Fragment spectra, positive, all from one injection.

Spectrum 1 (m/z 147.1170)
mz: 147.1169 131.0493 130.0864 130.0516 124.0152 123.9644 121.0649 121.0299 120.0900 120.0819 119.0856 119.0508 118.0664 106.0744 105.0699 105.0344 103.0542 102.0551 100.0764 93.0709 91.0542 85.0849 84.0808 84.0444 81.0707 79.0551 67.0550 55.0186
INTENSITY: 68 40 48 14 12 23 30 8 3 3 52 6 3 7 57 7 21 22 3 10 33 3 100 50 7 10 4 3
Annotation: Losses from the precursor: C2H4 to 119.0856, C3H6 to 105.0699, C4H8 to 91.0542, C5H8 to 79.0551. By mass alone: 119.0856 C9H11+, 105.0699 C8H9+, 91.0542 C7H7+. Commonly read as 91.0542 (benzyl or tropylium), though other structures fit. No formula scored well. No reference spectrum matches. Retention 175 s.

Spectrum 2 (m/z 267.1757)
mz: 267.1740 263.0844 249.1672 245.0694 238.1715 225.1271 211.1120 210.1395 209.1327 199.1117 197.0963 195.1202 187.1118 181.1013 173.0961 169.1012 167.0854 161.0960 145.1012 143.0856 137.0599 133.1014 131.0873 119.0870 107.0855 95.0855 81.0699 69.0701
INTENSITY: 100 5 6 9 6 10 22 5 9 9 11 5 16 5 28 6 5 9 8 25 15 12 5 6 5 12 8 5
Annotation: Losses from the precursor: C4H8 to 211.1120. By mass alone: 143.0856 C11H11+, 133.1014 C10H13+, 95.0855 C7H11+. No formula scored well. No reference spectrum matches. Retention 170 s.

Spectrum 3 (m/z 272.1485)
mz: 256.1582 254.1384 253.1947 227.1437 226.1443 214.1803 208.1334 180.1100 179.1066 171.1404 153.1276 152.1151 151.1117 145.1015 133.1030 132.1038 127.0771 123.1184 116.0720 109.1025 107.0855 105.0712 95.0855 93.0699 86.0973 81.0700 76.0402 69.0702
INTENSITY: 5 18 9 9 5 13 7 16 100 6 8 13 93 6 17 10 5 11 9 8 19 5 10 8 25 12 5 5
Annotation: Losses from the precursor: H2O to 254.1384. Likely formula C13H21NO5 ([M+H]+, ion C13H22NO5+). Class: Carboxylic acids and derivatives. Estimated probability 0.88. Retention 173 s.

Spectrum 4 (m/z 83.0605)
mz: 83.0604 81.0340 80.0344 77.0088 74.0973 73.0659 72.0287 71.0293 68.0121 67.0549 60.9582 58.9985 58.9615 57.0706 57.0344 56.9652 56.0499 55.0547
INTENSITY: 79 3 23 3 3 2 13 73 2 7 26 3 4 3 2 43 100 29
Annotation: Losses from the precursor: HCN to 56.0499. Ion formula C4H7N2+; adduct and structure open. This scan alone may not settle the call. Retention 170 s.

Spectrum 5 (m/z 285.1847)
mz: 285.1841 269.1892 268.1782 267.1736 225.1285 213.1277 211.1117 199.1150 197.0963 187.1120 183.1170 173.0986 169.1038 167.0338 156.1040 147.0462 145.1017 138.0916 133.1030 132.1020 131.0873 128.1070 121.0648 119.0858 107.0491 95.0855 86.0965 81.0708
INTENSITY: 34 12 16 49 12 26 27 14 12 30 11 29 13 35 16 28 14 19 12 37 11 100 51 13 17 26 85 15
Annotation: Losses from the precursor: H2O to 267.1736. By mass alone: 95.0855 C7H11+, 86.0965 C5H12N+, 81.0708 C6H9+. Commonly read as 86.0965 (leucine or isoleucine immonium), though other structures fit. No formula scored well. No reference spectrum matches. Retention 172 s.

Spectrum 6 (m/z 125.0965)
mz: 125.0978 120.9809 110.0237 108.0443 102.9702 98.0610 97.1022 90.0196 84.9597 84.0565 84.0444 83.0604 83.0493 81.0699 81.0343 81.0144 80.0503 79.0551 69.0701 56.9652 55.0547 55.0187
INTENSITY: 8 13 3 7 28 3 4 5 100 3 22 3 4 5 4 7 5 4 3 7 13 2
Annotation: Tentative composition C8H13O+. This scan alone may not settle the call. Much of the strong signal is not assigned to this ion. Retention 170 s.

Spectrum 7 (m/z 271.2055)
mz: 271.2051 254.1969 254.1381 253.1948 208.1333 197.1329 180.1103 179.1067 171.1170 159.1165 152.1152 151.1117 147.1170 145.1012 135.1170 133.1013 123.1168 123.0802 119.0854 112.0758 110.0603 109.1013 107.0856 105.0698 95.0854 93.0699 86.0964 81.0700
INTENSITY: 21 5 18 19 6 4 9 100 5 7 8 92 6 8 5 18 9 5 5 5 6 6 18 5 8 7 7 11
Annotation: Losses from the precursor: H2O to 253.1948. Ion formula C19H27O+; adduct and structure open. Class: Steroids and steroid derivatives. Estimated probability 1.00. Retention 171 s.

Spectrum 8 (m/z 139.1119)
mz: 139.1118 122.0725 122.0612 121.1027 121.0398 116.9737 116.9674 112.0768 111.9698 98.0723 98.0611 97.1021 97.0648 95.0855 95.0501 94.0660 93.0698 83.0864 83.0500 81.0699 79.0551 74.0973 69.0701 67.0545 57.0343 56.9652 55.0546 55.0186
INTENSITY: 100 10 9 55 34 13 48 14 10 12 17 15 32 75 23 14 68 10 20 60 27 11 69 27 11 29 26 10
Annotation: Losses from the precursor: C2H2O to 97.1021, C3H6 to 97.0648, C2H6O to 93.0698, C4H8 to 83.0500. Peaks explained: 95.0855 C7H11+, 93.0698 C7H9+, 81.0699 C6H9+, 69.0701 C5H9+. Likely formula C9H14O ([M+H]+, ion C9H15O+). Estimated probability 0.72. Retention 174 s.
Chance of each structure for C9H14O [M+H]+: Trans,cis-2,6-Nonadienal, CCC=CCCC=CC=O, p=6% | 2-prop-2-enylcyclohexan-1-one, C=CCC1CCCCC1=O, p=4% | none of these, p=90%

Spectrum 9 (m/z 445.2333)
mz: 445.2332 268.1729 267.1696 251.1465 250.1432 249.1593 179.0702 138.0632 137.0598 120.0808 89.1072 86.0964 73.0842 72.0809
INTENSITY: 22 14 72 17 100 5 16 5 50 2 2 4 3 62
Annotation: Tentatively JBIR-94, COc1cc(CCC(=O)NCCCCNC(=O)CCc2ccc(O)c(OC)c2)ccc1O (C24H32N2O6, [M+H]+). Class: Phenols. Estimated probability 0.70. Retention 174 s.
Chance of each structure for C24H32N2O6 [M+H]+: JBIR-94, COc1cc(CCC(=O)NCCCCNC(=O)CCc2ccc(O)c(OC)c2)ccc1O, p=70% | none of these, p=30%

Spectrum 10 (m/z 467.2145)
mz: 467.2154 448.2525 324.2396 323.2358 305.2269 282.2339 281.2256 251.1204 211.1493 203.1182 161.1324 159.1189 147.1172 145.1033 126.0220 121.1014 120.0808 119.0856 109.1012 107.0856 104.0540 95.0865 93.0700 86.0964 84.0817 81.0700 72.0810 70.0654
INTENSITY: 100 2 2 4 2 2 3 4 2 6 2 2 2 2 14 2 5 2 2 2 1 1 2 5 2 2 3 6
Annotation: Likely formula C24H32N2O6 ([M+Na]+, ion C24H32N2NaO6+). Another ion of the same compound would help confirm this. Estimated probability 0.83. Retention 173 s.

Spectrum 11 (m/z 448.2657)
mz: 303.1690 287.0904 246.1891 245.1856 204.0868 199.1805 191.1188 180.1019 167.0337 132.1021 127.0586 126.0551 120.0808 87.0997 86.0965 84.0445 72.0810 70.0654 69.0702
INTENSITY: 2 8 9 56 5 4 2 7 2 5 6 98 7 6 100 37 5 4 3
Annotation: Losses from the precursor: C8H13NO5 to 245.1856. By mass alone: 120.0808 C8H10N+, 86.0965 C5H12N+, 84.0445 C4H6NO+. Commonly read as 86.0965 (leucine or isoleucine immonium), 84.0445 (glutamate or glutamine fragment), though other structures fit. Ranked ion formulas (unconfirmed): C20H38N3O8+, score 0.13. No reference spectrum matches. Retention 172 s.

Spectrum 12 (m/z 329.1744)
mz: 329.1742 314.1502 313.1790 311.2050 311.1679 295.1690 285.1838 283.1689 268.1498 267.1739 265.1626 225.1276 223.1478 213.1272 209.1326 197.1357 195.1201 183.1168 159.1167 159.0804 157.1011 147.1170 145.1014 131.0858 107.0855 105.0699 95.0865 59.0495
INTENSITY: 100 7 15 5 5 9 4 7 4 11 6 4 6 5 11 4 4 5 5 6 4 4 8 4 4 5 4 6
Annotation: Losses from the precursor: CO2 to 285.1838, CH2O2 to 283.1689, C6H10O4 to 183.1168. By mass alone: 159.1167 C12H15+, 145.1014 C11H13+, 59.0495 C3H7O+. No formula scored well. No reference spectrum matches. Retention 175 s.

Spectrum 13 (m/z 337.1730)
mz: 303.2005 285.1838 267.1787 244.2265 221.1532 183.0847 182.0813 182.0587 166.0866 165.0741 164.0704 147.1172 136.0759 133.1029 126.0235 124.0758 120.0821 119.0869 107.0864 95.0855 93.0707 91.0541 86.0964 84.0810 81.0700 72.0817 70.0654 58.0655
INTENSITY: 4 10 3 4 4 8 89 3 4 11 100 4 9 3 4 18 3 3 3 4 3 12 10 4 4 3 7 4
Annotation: Tentative composition C17H25N2O5+. This scan alone may not settle the call. Estimated probability 0.73. Retention 173 s.

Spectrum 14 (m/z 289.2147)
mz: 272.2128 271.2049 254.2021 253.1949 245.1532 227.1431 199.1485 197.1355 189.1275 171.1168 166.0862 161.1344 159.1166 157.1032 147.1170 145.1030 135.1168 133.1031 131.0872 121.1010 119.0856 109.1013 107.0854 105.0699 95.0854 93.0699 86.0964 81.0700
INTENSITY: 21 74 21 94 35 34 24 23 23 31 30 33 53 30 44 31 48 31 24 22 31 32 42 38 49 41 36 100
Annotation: Losses from the precursor: H2O to 271.2049, 2 H2O to 253.1949. By mass alone: 159.1166 C12H15+, 95.0854 C7H11+, 81.0700 C6H9+. No formula scored well. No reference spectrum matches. Retention 172 s.

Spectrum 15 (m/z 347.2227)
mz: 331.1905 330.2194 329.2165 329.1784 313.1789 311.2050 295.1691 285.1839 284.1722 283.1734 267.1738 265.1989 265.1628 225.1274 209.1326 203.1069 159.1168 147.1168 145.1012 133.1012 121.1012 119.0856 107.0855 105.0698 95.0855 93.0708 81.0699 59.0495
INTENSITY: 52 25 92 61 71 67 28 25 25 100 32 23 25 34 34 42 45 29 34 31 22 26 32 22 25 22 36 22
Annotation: Likely formula C21H30O4 ([M+H]+, ion C21H31O4+). Estimated probability 0.82. Retention 175 s.

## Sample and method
Sample origin: Mus musculus
MS platform: Q-Exactive
Preparation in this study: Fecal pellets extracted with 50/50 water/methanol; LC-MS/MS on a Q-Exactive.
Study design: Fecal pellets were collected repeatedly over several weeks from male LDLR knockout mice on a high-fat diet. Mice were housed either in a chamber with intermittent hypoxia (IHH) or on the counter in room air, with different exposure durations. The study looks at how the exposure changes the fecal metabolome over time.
Genotype: LDLR knockout
Time: collection 15
Latitude and longitude as deposited: 32.84 N, 117.26 W
Dose: 8 weeks
Setting: On counter
Treatment: room air control
Cage: 4
Medium: high-fat diet
Extract: 50/50 water/methanol
Material: feces
Data set: Mouse Fecal Metabolites
Repository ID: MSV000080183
